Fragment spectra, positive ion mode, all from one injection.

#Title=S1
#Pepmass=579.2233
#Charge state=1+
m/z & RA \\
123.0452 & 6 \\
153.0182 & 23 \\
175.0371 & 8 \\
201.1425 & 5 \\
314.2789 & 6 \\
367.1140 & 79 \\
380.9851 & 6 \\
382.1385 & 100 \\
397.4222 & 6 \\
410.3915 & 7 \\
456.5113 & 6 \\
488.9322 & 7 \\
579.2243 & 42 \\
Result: No annotation. Retention time: 132 s.

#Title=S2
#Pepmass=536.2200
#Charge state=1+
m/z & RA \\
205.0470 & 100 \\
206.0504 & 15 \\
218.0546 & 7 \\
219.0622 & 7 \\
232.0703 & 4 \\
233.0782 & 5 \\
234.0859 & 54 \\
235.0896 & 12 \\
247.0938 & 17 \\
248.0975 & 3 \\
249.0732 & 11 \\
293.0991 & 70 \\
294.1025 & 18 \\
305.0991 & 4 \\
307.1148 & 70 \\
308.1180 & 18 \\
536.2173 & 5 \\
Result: Tentatively COc1cc(C(O)C(CO)Oc2c(OC)cc(CCCO)cc2OC)cc(OC)c1OC(CO)CO (C25H36O11, [M+Na]+). The selected precursor is its M+1 isotope peak. Retention time: 133 s.

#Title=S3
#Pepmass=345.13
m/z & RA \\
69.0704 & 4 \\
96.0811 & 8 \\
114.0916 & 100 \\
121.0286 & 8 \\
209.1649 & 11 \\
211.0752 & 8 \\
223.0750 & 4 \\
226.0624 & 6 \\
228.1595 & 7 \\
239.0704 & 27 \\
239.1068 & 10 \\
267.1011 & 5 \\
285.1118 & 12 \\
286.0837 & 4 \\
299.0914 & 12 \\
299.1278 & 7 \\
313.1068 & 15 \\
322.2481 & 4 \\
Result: Small ions: 114.0916 C6H12NO+, 96.0811 C6H10N+. Retention time: 139 s.

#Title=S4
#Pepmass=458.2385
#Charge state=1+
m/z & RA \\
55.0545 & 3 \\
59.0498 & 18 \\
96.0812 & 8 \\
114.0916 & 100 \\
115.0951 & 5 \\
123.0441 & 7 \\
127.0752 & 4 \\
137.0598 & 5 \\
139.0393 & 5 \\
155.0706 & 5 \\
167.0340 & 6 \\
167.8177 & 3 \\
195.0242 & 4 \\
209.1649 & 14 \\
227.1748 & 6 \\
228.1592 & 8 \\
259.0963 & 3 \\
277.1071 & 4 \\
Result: Small ions: 155.0706 C8H11O3+, 123.0441 C7H7O2+, 114.0916 C6H12NO+, 96.0812 C6H10N+, 59.0498 C3H7O+. Retention time: 141 s.

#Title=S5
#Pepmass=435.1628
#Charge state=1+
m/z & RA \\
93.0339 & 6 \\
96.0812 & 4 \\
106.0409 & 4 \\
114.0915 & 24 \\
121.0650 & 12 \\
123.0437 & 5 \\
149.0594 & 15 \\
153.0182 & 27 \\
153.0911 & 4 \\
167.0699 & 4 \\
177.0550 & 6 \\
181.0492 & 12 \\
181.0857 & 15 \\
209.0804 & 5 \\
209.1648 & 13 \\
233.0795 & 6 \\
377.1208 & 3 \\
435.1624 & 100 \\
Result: Small ions: 121.0650 C8H9O+, 114.0915 C6H12NO+, 96.0812 C6H10N+, 93.0339 C6H5O+. Retention time: 141 s.

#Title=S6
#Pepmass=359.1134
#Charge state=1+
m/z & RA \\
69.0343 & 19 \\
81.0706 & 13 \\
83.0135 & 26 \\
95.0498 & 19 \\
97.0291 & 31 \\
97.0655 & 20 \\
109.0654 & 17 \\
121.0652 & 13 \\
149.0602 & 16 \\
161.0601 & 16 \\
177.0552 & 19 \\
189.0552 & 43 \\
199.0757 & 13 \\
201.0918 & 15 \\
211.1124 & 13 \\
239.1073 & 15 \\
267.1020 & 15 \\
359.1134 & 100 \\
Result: Small ions: 121.0652 C8H9O+, 109.0654 C7H9O+, 97.0655 C6H9O+, 97.0291 C5H5O2+, 95.0498 C6H7O+. Retention time: 146 s.

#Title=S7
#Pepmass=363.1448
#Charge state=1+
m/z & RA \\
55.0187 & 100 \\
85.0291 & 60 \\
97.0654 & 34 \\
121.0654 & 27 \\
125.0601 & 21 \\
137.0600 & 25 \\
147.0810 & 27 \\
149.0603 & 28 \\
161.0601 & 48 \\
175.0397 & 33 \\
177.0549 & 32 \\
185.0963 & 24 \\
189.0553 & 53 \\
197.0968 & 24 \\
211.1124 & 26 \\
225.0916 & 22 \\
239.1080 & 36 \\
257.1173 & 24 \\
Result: Small ions: 137.0600 C8H9O2+, 125.0601 C7H9O2+, 121.0654 C8H9O+, 97.0654 C6H9O+. Retention time: 146 s.

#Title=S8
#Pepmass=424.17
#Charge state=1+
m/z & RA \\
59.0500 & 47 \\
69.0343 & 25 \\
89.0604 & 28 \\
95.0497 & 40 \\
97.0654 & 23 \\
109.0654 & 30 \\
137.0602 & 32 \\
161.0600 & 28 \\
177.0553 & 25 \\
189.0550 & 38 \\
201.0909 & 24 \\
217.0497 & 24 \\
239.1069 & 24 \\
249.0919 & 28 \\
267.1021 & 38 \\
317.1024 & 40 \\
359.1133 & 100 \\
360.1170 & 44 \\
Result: Small ions: 137.0602 C8H9O2+, 109.0654 C7H9O+, 97.0654 C6H9O+, 95.0497 C6H7O+, 89.0604 C4H9O2+. Often a marker: 89.0604 (polyethylene glycol unit); isomers are possible. Retention time: 146 s.

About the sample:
Species: Euphorbiaceae
Instrument: Q-Exactive Plus
Preparation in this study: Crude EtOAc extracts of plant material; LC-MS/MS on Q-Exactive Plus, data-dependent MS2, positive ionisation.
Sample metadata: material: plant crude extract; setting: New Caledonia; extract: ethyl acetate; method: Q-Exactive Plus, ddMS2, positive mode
Dataset: New Caledonian Euphorbiaceae part2
MassIVE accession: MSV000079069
